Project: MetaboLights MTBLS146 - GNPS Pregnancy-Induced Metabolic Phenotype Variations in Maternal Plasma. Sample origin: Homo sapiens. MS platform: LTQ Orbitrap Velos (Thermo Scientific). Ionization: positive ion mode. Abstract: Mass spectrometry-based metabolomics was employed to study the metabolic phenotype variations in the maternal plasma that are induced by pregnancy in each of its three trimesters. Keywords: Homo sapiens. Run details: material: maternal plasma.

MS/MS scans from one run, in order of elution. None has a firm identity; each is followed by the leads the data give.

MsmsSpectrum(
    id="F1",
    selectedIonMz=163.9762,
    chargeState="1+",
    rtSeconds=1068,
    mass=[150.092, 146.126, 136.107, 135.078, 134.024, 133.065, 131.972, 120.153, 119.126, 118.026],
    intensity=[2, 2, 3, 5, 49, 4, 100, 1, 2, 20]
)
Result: Likely inorganic or metal-containing ion. This scan alone may not settle the call. Confidence 0.70.

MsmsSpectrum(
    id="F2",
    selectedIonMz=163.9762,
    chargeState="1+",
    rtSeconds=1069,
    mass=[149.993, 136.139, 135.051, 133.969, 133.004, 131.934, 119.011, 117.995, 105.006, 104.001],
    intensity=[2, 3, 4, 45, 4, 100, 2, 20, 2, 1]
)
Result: Likely inorganic or metal-containing ion. This scan alone may not settle the call. Confidence 0.70.

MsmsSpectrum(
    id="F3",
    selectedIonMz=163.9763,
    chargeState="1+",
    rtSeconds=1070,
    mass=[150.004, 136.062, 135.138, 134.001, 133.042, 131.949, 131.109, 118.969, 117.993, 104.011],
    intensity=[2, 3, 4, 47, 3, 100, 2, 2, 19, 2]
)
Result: Likely inorganic or metal-containing ion. This scan alone may not settle the call. Confidence 0.78.
